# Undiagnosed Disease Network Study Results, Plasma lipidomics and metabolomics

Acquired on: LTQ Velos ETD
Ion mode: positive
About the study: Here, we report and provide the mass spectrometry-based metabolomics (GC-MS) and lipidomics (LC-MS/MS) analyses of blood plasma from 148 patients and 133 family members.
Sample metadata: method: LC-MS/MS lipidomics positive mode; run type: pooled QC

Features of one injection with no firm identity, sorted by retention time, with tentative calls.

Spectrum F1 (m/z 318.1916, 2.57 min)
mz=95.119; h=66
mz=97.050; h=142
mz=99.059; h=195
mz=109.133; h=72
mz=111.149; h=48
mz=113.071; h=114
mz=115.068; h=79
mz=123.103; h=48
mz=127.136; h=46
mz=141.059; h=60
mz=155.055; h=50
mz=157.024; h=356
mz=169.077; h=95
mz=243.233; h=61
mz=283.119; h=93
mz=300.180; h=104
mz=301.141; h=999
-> Ion formula C15H28NO6+; adduct and structure open. This scan alone may not settle the call. Much of the strong signal is not assigned to this ion.

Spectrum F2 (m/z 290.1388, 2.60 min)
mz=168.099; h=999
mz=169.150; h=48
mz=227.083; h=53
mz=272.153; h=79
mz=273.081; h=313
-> Ion formula C16H20NO4+; adduct and structure open. This scan alone may not settle the call.

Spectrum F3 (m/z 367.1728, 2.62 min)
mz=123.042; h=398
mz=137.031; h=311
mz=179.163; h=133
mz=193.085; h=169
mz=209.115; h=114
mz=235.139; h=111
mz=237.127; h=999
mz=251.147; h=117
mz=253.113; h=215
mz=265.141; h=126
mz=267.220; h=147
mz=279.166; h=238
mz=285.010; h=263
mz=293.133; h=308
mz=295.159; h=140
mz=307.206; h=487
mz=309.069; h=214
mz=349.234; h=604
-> Ion formula probably C17H28NaO7+. This scan alone may not settle the call.

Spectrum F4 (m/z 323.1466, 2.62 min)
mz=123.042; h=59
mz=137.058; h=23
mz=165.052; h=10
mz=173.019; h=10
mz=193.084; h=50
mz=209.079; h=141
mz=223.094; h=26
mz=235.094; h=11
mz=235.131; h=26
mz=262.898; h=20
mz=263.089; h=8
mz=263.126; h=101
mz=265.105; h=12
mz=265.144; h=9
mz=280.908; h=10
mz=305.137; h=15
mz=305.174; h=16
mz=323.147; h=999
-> Likely formula C15H24O6 ([M+Na]+, ion C15H24NaO6+).
Assigned peaks: 323.147 = precursor | 305.137 = C15H22NaO5+ loss of H2O | 265.144 = C15H21O4+ loss of H3NaO2 | 265.105 = C12H18NaO5+ loss of C3H6O | 263.126 = C13H20NaO4+ loss of C2H4O2 | 263.089 = C12H16NaO5+ loss of C3H8O | 235.131 = C12H20NaO3+ loss of C3H4O3 | 235.094 = C11H16NaO4+ loss of C4H8O2 | 223.094 = C10H16NaO4+ | 209.079 = C9H14NaO4+ | 193.084 = C9H14NaO3+ | 165.052 = C7H10NaO3+ | 137.058 = C6H10NaO2+ | 123.042 = C5H8NaO2+

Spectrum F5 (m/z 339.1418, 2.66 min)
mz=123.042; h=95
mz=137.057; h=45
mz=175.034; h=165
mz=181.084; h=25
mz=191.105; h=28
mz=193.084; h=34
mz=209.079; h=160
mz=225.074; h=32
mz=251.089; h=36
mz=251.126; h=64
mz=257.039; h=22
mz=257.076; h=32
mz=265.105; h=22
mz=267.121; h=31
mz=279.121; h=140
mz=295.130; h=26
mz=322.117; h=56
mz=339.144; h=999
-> Precursor loses C2H4O2 to 279.121, C6H10O4 to 193.084.

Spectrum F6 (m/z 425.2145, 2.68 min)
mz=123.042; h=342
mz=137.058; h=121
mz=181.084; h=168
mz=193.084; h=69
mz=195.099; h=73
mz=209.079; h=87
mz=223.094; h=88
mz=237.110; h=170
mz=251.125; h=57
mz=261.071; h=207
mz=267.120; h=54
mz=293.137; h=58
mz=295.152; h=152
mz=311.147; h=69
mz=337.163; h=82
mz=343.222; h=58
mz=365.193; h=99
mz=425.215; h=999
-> Likely formula C20H34O8 ([M+Na]+, ion C20H34NaO8+).
Assigned peaks: 425.215 = precursor | 365.193 = C18H30NaO6+ loss of C2H4O2 | 337.163 = C16H26NaO6+ loss of C4H8O2 | 311.147 = C14H24NaO6+ | 295.152 = C14H24NaO5+ | 293.137 = C14H22NaO5+ | 267.120 = C12H20NaO5+ | 251.125 = C12H20NaO4+ | 237.110 = C11H18NaO4+ | 223.094 = C10H16NaO4+ | 209.079 = C9H14NaO4+ | 195.099 = C9H16NaO3+ | 193.084 = C9H14NaO3+ | 181.084 = C8H14NaO3+ | 137.058 = C6H10NaO2+ | 123.042 = C5H8NaO2+

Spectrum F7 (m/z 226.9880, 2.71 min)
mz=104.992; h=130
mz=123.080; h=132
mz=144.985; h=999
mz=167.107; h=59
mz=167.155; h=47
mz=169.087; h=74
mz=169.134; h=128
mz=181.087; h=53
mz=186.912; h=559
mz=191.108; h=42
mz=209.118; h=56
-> Probably not a sample metabolite as such: salt cluster ion, C4H7O5Na4+.

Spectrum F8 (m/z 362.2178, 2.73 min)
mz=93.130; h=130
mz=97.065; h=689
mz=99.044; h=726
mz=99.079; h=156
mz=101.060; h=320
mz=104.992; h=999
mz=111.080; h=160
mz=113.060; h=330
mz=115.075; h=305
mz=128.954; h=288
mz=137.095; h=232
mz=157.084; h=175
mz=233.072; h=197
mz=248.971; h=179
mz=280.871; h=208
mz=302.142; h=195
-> Likely formula C17H28O7 ([M+NH4]+, ion C17H32NO7+). This scan alone may not settle the call.
Assigned peaks: 137.095 = C9H13O+ | 115.075 = C6H11O2+ | 113.060 = C6H9O2+ | 111.080 = C7H11O+ | 101.060 = C5H9O2+ | 99.044 = C5H7O2+ | 97.065 = C6H9O+

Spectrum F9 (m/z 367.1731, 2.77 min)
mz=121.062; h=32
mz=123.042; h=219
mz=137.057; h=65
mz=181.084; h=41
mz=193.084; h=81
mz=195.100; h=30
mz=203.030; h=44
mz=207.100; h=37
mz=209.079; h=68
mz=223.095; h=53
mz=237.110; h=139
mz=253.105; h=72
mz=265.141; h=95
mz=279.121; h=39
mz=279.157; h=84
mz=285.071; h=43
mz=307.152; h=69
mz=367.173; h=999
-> Likely formula C17H28O7 ([M+Na]+, ion C17H28NaO7+).
Assigned peaks: 367.173 = precursor | 307.152 = C15H24NaO5+ loss of C2H4O2 | 279.157 = C14H24NaO4+ loss of C3H4O3 | 279.121 = C13H20NaO5+ loss of C4H8O2 | 265.141 = C13H22NaO4+ | 253.105 = C11H18NaO5+ | 237.110 = C11H18NaO4+ | 223.095 = C10H16NaO4+ | 209.079 = C9H14NaO4+ | 207.100 = C10H16NaO3+ | 195.100 = C9H16NaO3+ | 193.084 = C9H14NaO3+ | 181.084 = C8H14NaO3+ | 137.057 = C6H10NaO2+ | 123.042 = C5H8NaO2+ | 121.062 = C6H10NaO+

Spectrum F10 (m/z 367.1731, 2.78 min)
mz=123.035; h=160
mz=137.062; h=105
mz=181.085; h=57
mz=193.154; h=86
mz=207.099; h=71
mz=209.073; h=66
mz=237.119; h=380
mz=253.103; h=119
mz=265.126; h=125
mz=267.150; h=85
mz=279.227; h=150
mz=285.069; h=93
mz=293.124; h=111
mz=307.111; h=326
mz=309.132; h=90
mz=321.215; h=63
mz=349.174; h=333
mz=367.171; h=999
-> Ion formula probably C17H28NaO7+. This scan alone may not settle the call.

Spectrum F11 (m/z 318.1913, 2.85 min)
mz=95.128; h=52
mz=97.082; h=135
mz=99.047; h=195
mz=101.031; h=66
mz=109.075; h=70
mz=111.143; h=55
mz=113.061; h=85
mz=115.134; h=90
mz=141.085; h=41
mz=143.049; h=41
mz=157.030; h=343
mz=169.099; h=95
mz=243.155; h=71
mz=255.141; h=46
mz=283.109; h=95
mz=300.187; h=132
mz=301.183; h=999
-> Ion formula C15H28NO6+; adduct and structure open. This scan alone may not settle the call. Much of the strong signal is not assigned to this ion.

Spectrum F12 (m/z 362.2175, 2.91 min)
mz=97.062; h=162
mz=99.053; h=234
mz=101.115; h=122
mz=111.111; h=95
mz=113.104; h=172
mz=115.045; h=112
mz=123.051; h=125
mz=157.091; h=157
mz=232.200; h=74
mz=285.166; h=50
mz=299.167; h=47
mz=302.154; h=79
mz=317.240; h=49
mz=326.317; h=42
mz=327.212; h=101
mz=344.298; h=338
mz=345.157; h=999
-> Ion formula C17H32NO7+; adduct and structure open. This scan alone may not settle the call. Much of the strong signal is not assigned to this ion.

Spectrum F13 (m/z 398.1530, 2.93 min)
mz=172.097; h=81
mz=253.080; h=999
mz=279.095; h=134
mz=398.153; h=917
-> [M+H]+ of C21H23N3O3S, probably O=C(O)COCCN1CCN(C2=Nc3ccccc3Sc3ccccc32)CC1.
Assigned peaks: 398.153 = precursor | 279.095 = C17H15N2S+ | 253.080 = C15H13N2S+ | 172.097 = C8H14NO3+
Structure candidates for C21H23N3O3S [M+H]+, most likely first: O=C(O)COCCN1CCN(C2=Nc3ccccc3Sc3ccccc32)CC1 (0.74) | not listed (0.26)

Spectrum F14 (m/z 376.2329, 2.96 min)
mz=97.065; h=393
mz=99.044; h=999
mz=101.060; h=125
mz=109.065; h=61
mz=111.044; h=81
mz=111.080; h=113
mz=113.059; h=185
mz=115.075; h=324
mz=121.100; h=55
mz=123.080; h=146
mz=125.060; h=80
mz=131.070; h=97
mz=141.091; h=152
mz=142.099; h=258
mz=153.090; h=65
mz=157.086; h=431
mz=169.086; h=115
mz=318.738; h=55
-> Ion formula probably C18H34NO7+. This ion alone may not settle the call.
Assigned peaks: 169.086 = C9H13O3+ | 157.086 = C8H13O3+ | 153.090 = C9H13O2+ | 141.091 = C8H13O2+ | 131.070 = C6H11O3+ | 125.060 = C7H9O2+ | 123.080 = C8H11O+ | 121.100 = C9H13+ | 115.075 = C6H11O2+ | 113.059 = C6H9O2+ | 111.080 = C7H11O+ | 111.044 = C6H7O2+ | 109.065 = C7H9O+ | 101.060 = C5H9O2+ | 99.044 = C5H7O2+ | 97.065 = C6H9O+

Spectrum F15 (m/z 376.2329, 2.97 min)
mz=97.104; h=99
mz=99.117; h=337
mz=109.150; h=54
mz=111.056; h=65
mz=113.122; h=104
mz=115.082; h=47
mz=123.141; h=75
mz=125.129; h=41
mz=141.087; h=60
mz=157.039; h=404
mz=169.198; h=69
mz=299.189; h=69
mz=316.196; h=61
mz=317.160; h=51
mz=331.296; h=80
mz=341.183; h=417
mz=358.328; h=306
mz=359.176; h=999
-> Ion formula probably C18H34NO7+. This ion alone may not settle the call.

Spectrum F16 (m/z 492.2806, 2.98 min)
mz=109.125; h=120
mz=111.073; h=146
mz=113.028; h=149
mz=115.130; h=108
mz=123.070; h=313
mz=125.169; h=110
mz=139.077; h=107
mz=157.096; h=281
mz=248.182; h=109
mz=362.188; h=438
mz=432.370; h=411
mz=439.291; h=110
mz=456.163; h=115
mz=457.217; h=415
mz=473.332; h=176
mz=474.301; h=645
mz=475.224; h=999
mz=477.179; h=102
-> Ion formula probably C23H42NO10+. This scan alone may not settle the call.

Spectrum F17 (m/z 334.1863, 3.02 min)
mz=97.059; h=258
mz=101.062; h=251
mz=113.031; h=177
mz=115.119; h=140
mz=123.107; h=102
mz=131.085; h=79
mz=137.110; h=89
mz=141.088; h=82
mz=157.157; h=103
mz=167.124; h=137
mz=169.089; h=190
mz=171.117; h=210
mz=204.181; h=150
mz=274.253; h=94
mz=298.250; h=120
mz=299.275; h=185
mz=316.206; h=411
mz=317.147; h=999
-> Ion formula C15H28NO7+; adduct and structure open. This scan alone may not settle the call.

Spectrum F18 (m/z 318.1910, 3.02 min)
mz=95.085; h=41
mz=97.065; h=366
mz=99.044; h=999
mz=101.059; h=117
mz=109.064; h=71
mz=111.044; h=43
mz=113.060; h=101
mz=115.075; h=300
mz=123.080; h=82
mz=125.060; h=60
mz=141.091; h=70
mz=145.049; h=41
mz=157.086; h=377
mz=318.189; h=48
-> Likely formula C15H24O6 ([M+NH4]+, ion C15H28NO6+).
Assigned peaks: 318.189 = precursor | 157.086 = C8H13O3+ | 145.049 = C6H9O4+ | 141.091 = C8H13O2+ | 125.060 = C7H9O2+ | 123.080 = C8H11O+ | 115.075 = C6H11O2+ | 113.060 = C6H9O2+ | 111.044 = C6H7O2+ | 109.064 = C7H9O+ | 101.059 = C5H9O2+ | 99.044 = C5H7O2+ | 97.065 = C6H9O+ | 95.085 = C7H11+
Structure candidates for C15H24O6 [M+NH4]+, most likely first: CC=COC1C(C2COC(C)(C)O2)OC2OC(C)(C)OC21 (0.11) | not listed (0.89)

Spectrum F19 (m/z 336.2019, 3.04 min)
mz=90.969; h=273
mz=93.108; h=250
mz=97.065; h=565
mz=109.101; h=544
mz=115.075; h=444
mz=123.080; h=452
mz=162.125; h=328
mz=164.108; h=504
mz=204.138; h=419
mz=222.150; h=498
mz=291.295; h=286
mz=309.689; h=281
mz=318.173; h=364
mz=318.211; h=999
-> Ion formula probably C15H30NO7+. This ion alone may not settle the call.
Assigned peaks: 222.150 = C13H20NO2+ | 204.138 = C13H18NO+ | 164.108 = C10H14NO+ | 123.080 = C8H11O+ | 115.075 = C6H11O2+ | 109.101 = C8H13+ | 97.065 = C6H9O+

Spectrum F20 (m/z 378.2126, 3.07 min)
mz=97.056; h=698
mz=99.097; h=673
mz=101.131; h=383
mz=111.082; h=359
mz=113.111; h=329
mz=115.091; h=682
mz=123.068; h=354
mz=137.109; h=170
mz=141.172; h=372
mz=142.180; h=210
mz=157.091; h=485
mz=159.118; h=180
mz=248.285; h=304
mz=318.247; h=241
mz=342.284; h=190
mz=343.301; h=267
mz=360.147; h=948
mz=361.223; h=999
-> Unknown.

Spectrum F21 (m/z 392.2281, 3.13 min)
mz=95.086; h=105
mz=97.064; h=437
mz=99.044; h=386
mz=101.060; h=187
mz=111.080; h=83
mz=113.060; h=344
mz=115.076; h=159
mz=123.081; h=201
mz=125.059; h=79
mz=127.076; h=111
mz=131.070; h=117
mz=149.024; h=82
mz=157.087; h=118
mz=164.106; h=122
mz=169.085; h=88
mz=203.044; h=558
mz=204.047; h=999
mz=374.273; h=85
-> Fragments with one fitting formula: 131.070 C6H11O3+, 127.076 C7H11O2+, 125.059 C7H9O2+, 123.081 C8H11O+, 115.076 C6H11O2+, 113.060 C6H9O2+, 101.060 C5H9O2+, 99.044 C5H7O2+, 97.064 C6H9O+, 95.086 C7H11+.

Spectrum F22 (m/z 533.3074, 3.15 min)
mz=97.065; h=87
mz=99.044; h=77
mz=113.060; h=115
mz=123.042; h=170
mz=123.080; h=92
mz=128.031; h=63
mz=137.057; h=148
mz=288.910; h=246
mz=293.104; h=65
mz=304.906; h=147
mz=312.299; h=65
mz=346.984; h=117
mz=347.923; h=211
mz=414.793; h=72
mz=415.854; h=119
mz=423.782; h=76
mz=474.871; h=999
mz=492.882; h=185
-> Ion formula probably C28H46NaO8+. This scan alone may not settle the call. Much of the strong signal is not assigned to this ion.

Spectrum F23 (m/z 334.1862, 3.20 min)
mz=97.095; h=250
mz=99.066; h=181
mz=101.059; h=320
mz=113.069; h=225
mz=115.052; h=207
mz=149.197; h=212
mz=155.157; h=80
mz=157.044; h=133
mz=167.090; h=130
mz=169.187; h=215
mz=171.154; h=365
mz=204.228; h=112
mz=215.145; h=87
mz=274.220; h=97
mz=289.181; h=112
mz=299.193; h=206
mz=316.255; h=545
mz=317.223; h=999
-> Ion formula C15H28NO7+; adduct and structure open. This scan alone may not settle the call. Much of the strong signal is not assigned to this ion.

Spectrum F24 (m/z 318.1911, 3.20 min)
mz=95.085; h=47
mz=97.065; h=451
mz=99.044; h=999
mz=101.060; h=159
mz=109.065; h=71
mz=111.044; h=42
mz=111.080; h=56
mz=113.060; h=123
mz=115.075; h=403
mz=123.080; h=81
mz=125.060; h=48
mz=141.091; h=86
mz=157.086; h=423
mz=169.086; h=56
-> Likely formula C15H24O6 ([M+NH4]+, ion C15H28NO6+).
Assigned peaks: 169.086 = C9H13O3+ | 157.086 = C8H13O3+ | 141.091 = C8H13O2+ | 125.060 = C7H9O2+ | 123.080 = C8H11O+ | 115.075 = C6H11O2+ | 113.060 = C6H9O2+ | 111.080 = C7H11O+ | 111.044 = C6H7O2+ | 109.065 = C7H9O+ | 101.060 = C5H9O2+ | 99.044 = C5H7O2+ | 97.065 = C6H9O+ | 95.085 = C7H11+
Structure candidates for C15H24O6 [M+NH4]+, most likely first: CC=COC1C(C2COC(C)(C)O2)OC2OC(C)(C)OC21 (0.11) | not listed (0.89)

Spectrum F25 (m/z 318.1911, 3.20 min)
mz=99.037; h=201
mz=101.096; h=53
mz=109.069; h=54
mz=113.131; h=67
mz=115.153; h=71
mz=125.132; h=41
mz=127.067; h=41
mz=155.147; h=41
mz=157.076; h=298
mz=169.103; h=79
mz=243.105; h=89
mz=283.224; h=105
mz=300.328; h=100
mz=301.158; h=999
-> Ion formula probably C15H28NO6+. This scan alone may not settle the call. Much of the strong signal is not assigned to this ion.
